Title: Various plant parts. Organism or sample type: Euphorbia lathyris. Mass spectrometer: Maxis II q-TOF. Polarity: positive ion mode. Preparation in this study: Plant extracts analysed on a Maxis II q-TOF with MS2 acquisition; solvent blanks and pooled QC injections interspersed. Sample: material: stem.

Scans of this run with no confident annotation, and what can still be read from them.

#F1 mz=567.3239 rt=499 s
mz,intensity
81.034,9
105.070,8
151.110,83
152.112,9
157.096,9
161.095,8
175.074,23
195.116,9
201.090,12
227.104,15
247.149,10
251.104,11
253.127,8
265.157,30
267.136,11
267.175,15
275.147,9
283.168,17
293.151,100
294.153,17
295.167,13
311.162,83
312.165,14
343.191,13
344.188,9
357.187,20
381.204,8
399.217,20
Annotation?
Best ion formula, uncertain: C32H48NaO7+. This ion alone may not settle the call.

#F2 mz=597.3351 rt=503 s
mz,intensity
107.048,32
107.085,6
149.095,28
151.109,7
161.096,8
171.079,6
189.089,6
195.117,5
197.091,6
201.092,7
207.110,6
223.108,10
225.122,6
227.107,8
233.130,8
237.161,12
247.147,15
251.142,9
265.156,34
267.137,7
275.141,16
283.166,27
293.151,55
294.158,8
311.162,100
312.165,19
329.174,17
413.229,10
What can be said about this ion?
Best ion formula, uncertain: C35H49O8+. A better scan would help confirm this.

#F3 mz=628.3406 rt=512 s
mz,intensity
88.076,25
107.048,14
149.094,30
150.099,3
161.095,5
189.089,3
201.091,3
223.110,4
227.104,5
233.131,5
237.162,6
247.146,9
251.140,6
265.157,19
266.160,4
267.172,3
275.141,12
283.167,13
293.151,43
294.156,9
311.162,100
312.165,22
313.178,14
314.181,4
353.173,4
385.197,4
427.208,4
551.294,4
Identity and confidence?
Best ion formula, uncertain: C35H50NO9+. A better scan would help confirm this.

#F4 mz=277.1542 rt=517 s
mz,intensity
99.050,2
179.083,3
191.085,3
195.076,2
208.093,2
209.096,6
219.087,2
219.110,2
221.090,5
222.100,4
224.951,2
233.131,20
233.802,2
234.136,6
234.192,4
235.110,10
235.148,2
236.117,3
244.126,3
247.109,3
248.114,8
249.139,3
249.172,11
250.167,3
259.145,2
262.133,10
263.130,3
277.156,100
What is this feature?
Mass differences fit H2O to 259.145, C4H8 to 221.090. Formula: undetermined. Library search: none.

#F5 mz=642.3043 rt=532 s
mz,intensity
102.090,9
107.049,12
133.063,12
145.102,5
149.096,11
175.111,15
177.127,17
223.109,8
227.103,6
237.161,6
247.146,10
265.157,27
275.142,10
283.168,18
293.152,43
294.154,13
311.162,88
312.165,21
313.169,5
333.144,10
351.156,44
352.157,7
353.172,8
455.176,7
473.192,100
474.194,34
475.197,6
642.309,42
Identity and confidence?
Formula candidates: C38H44NO8+ (score 0.11, explains 100%). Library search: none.

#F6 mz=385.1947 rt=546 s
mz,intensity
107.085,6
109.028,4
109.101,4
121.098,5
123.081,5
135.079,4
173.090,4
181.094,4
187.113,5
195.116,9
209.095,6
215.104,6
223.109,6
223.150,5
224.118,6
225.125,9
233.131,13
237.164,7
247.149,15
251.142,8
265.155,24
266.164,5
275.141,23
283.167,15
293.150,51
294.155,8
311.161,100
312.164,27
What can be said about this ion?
Formula candidates: C23H30O3P+ (score 0.18, explains 94%). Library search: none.

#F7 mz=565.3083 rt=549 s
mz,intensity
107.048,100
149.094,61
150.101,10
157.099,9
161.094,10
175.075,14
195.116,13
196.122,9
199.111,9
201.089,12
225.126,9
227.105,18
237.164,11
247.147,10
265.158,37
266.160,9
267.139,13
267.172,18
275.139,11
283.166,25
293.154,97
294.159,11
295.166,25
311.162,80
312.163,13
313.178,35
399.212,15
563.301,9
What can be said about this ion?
Peaks explained: 311.162 C20H23O3+, 293.154 C20H21O2+, 107.048 C7H7O+. Best ion formula, uncertain: C34H45O7+.

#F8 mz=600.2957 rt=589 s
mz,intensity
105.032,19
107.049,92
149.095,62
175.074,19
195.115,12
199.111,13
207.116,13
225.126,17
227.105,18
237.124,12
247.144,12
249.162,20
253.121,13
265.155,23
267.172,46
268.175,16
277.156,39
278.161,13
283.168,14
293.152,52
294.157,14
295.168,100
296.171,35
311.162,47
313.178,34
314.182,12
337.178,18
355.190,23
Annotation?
Best ion formula, uncertain: C36H42NO7+. This ion alone may not settle the call.

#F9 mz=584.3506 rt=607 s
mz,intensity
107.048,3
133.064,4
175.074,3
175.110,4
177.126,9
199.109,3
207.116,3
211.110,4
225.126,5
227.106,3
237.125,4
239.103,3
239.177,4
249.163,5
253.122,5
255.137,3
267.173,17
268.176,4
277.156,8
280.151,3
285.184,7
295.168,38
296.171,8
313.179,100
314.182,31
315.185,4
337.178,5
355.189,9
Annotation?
Best ion formula, uncertain: C32H51NNaO7+. This ion alone may not settle the call.

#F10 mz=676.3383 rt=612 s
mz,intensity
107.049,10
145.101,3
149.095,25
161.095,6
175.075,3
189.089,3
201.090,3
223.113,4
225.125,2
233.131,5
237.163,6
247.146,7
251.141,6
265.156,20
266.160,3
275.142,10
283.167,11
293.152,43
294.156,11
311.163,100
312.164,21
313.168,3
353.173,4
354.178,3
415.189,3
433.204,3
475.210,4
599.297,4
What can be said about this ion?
Formula candidates: C28H54NO17+ (score 0.38, explains 97%). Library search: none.

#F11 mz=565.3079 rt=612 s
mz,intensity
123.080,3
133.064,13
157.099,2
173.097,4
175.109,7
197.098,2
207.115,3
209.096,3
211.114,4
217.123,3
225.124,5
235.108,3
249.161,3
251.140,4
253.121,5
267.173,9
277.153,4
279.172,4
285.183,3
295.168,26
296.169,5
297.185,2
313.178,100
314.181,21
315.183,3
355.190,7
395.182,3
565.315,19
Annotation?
Formula candidates: C34H46O5P+ (score 0.13, explains 100%). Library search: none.

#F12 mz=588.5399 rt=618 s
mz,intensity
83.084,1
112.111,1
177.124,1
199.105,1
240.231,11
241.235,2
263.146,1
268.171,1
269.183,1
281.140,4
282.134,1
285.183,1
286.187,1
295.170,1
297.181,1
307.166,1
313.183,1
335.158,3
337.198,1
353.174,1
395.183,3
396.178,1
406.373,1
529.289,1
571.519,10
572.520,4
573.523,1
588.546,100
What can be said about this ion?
Small ions: 112.111 C7H14N+, 83.084 C6H11+. Formula: undetermined. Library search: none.

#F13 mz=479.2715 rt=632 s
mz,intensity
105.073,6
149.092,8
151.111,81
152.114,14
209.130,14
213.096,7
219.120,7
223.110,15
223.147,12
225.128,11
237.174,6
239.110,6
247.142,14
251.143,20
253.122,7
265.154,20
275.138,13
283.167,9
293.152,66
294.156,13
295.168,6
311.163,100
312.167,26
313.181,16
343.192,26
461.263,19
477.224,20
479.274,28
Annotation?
Mass differences fit H2O to 461.263. Formula candidates: C25H39N2O7+ (score 0.11, explains 91%). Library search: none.

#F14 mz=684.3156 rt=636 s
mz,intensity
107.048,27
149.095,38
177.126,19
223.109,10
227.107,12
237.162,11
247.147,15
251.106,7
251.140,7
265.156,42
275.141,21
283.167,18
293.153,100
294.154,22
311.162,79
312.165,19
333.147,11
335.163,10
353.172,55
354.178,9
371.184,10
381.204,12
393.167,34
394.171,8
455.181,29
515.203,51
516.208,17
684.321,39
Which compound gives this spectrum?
Best ion formula, uncertain: C38H47NNaO9+. This ion alone may not settle the call.

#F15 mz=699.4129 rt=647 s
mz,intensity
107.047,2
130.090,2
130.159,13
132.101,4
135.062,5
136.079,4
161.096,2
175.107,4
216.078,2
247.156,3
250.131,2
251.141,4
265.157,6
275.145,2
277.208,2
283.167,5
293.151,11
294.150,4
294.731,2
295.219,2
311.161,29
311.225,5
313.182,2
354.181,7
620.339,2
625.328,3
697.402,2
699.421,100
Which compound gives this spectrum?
Small ions: 130.159 C8H20N+. Formula: undetermined. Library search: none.

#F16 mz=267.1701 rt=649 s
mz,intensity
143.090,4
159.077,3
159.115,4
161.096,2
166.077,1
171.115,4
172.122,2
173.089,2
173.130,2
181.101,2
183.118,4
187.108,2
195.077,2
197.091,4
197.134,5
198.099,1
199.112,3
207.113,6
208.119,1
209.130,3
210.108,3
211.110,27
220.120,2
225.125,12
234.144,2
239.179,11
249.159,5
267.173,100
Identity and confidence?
Mass differences fit H2O to 249.159. Formula candidates: C12H28O4P+ (score 0.11, explains 51%). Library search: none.

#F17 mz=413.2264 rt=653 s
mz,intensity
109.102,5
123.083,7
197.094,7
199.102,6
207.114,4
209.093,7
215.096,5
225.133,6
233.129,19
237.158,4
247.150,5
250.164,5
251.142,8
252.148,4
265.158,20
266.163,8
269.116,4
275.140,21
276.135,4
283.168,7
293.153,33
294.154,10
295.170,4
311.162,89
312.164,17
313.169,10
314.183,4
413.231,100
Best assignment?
Best ion formula, uncertain: C25H31O5+. The selected precursor is its M+2 isotope peak.

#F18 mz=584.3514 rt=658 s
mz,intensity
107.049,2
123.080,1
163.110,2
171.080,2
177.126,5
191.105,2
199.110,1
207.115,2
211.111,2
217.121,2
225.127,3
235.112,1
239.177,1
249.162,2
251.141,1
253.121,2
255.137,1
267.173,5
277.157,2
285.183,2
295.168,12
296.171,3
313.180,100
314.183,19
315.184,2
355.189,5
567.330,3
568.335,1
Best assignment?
Best ion formula, uncertain: C32H51NNaO7+. This ion alone may not settle the call.

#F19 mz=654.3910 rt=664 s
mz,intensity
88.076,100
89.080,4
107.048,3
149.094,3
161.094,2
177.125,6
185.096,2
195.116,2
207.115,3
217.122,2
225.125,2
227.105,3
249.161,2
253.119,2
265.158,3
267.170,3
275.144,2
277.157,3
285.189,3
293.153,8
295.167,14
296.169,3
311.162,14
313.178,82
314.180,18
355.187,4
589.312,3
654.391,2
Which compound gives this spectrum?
Main product ions: 313.178 C20H25O3+, 88.076 C4H10NO+. Best ion formula, uncertain: C38H56NO8+.
